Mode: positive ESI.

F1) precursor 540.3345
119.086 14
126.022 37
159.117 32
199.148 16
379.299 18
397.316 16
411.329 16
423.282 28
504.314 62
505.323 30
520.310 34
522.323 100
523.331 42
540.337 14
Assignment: Tentative composition C29H50NO6S+. A better scan would help confirm this. (p = 0.79). Retention time: 6.0 min.
Peak assignments: 119.086: C9H11+ | 126.022: C2H8NO3S+ | 159.117: C12H15+ | 199.148: C15H19+ | 397.316: C24H45O2S+ | 423.282: C24H41NO3S+• | 504.314: C29H46NO4S+ (loss of 2 H2O) | 505.323: C29H47NO4S+• | 540.337: precursor

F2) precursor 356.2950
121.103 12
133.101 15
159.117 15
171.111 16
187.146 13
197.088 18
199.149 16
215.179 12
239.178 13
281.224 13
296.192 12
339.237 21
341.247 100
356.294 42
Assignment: Small ions: 133.101 C10H13+. Retention time: 6.3 min.

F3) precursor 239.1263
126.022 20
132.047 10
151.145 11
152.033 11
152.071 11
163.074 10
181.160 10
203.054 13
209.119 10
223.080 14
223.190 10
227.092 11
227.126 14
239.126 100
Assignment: Tentative composition C11H20NaO4+. This ion alone may not settle the call. Retention time: 6.5 min.

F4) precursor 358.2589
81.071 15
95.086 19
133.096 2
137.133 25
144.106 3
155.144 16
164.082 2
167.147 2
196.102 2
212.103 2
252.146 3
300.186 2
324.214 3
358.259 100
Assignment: Tentative composition C19H36NO5+. (p = 0.54). Retention time: 6.2 min.
Peak assignments: 81.071: C6H9+ | 95.086: C7H11+ | 137.133: C10H17+ | 155.144: C10H19O+ | 358.259: precursor

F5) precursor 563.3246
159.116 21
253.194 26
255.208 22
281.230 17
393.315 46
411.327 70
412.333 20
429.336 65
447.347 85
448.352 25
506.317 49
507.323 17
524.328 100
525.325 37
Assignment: Ion C28H51O9S+, likely [M+H]+ of C28H50O9S; structure open. Retention time: 5.9 min.

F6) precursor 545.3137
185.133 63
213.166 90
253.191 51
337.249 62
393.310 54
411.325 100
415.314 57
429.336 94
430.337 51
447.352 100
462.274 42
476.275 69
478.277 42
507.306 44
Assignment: Composition C28H49O8S+; not identified further. A better scan would help confirm this. Much of the strong signal is not assigned to this ion. Retention time: 5.9 min.

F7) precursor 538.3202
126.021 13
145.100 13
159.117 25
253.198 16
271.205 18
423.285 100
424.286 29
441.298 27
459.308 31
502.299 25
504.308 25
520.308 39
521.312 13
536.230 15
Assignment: Small ions: 159.117 C12H15+. Retention time: 6.0 min.

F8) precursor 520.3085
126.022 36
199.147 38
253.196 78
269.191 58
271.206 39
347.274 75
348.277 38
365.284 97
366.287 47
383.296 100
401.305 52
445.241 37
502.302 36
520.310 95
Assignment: Mass differences fit H2O to 502.302. Retention time: 6.0 min.

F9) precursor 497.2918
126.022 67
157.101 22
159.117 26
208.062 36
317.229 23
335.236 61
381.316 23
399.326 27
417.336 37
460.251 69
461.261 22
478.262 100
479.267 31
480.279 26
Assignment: Tentative composition C27H45O6S+. A better scan would help confirm this. Retention time: 5.9 min.

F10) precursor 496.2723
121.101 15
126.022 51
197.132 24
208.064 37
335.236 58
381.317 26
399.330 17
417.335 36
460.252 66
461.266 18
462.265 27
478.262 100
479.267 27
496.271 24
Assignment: Ion C26H42NO6S+, likely [M+H]+ of C26H41NO6S; structure open. Retention time: 5.9 min.

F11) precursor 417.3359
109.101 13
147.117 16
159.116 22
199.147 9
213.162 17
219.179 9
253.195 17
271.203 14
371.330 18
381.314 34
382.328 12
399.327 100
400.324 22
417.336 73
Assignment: Mass differences fit H2O to 399.327. Small ions: 147.117 C11H15+, 109.101 C8H13+. Retention time: 6.3 min.

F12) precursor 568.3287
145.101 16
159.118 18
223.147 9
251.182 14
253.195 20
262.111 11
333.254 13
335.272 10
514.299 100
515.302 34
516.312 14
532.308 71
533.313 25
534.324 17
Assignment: Tentative composition C30H50NO7S+. A better scan would help confirm this. (p = 0.77). Retention time: 6.5 min.
Peak assignments: 159.118: C12H15+ | 251.182: C19H23+ | 253.195: C19H25+ | 262.111: C11H20NO4S+ | 514.299: C30H44NO4S+ (loss of 3 H2O) | 516.312: C27H48O7S+•

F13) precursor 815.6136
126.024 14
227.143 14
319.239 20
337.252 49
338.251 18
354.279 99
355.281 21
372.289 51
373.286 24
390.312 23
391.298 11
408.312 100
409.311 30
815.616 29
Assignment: Ion C48H83N2O8+, likely [2M+H]+ of C24H41NO4; structure open. This ion alone may not settle the call. (p = 0.85). Retention time: 6.2 min.
Peak assignments: 319.239: C19H31N2O2+ | 337.252: C19H33N2O3+ | 338.251: C23H32NO+ | 373.286: C23H37N2O2+ | 391.298: C23H39N2O3+ | 408.312: C24H42NO4+ | 409.311: C28H41O2+ | 815.616: precursor

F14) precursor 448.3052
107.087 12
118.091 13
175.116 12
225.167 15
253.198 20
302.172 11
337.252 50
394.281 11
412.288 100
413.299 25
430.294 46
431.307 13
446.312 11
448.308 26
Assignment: Ion C26H42NO5+, likely [M+H]+ of C26H41NO5; structure open. Retention time: 6.2 min.

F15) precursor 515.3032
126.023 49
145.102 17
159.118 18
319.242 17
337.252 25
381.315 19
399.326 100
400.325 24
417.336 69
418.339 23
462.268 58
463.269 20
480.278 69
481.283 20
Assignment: Composition C27H47O7S+; not identified further. Retention time: 6.3 min.

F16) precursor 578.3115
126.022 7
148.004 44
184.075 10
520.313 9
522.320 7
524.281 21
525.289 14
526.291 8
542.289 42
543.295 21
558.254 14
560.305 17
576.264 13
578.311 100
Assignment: Mass differences fit H2O to 560.305, 3 H2O to 524.281. Retention time: 6.0 min.

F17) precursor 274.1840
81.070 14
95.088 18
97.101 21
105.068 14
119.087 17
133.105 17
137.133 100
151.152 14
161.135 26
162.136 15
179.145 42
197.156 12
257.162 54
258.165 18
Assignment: Small ions: 137.133 C10H17+, 97.101 C7H13+, 81.070 C6H9+. Retention time: 6.2 min.

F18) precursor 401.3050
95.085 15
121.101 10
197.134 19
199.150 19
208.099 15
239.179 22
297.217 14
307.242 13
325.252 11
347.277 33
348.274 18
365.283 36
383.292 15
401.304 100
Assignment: Small ions: 121.101 C9H13+. Retention time: 6.0 min.

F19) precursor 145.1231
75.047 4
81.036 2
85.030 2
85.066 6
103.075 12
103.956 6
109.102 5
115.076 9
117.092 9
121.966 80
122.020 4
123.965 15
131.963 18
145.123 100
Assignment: Ion C8H17O2+, likely [M+H]+ of C8H16O2; structure open. Retention time: 6.2 min.

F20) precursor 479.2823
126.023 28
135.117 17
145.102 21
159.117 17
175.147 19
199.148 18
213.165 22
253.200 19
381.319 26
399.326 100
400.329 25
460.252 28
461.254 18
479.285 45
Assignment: Tentative composition C27H43O5S+. Retention time: 6.4 min.

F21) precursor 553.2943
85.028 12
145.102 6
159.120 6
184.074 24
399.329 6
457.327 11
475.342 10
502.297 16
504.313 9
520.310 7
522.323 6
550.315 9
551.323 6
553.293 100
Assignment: Small ions: 145.102 C11H13+, 85.028 C4H5O2+. Retention time: 6.4 min.

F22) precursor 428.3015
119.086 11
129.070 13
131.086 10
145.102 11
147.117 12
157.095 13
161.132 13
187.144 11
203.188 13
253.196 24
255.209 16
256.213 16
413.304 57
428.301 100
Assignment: Small ions: 147.117 C11H15+, 145.102 C11H13+, 131.086 C10H11+, 129.070 C10H9+, 119.086 C9H11+. Retention time: 6.5 min.

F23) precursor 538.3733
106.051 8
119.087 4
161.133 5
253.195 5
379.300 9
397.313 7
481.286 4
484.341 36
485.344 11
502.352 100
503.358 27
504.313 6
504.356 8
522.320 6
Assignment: Composition C30H52NO7+; not identified further. Retention time: 6.4 min.

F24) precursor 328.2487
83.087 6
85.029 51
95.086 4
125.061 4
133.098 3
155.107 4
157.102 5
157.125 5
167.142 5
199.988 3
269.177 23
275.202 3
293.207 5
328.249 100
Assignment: Tentative composition C18H34NO4+. (p = 0.82). Retention time: 6.4 min.
Peak assignments: 83.087: C6H11+ | 85.029: C4H5O2+ | 95.086: C7H11+ | 125.061: C7H9O2+ | 155.107: C9H15O2+ | 157.102: C12H13+ | 269.177: C15H25O4+ (loss of C3H9N) | 275.202: C18H27O2+ (loss of 2 H2O + NH3) | 328.249: precursor

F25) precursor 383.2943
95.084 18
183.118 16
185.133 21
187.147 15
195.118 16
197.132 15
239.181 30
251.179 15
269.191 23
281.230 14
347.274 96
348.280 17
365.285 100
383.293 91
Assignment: Formula candidates: C26H39O2+, score 0.95. Under C26H39O2+: peaks explained: 365.285 C26H37O+, 347.274 C26H35+, 269.191 C19H25O+, 239.181 C18H23+, 195.118 C15H15+, 185.133 C14H17+, 183.118 C14H15+. Mass differences fit H2O to 365.285, 2 H2O to 347.274. Retention time: 6.0 min.

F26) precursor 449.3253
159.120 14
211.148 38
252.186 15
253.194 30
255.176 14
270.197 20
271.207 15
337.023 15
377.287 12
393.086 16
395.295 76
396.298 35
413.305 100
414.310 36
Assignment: Tentative composition C27H45O5+. This ion alone may not settle the call. (p = 0.77). Retention time: 6.5 min.
Peak assignments: 211.148: C16H19+ | 271.207: C19H27O+ | 377.287: C27H37O+ (loss of H8O4) | 395.295: C27H39O2+ (loss of 3 H2O) | 413.305: C27H41O3+ (loss of 2 H2O)

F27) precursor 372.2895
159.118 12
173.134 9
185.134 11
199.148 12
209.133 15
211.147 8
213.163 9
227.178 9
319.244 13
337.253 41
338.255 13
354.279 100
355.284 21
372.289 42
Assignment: Composition C24H38NO2+; not identified further. A better scan would help confirm this. Retention time: 6.2 min.

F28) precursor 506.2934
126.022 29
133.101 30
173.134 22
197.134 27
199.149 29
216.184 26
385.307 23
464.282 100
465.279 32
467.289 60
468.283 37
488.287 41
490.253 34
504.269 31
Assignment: Tentative composition C28H44NO5S+. A better scan would help confirm this. Retention time: 6.1 min.

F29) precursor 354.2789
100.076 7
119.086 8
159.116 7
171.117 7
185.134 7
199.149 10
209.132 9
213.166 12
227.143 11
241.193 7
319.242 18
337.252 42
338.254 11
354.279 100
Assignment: Tentative composition C24H36NO+. (p = 0.56). Retention time: 6.2 min.
Peak assignments: 100.076: C5H10NO+ | 119.086: C9H11+ | 171.117: C13H15+ | 185.134: C14H17+ | 199.149: C15H19+ | 209.132: C16H17+ | 213.166: C16H21+ | 227.143: C16H19O+ | 354.279: precursor
Chance of each structure for C24H39NO3 [M+H-2H2O]+: CC(CCC(N)=O)C1CCC2C3CCC4CC(=O)CCC4(C)C3CC(O)C12C (in silico): 0.14 | something else: 0.86

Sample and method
Organism or sample type: Mus musculus
Acquired on: maXis 4G
Preparation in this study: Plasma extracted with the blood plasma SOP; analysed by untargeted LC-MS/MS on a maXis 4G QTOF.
Group: germ-free mouse
Dataset: Nobel twin study blood plasma
Accession: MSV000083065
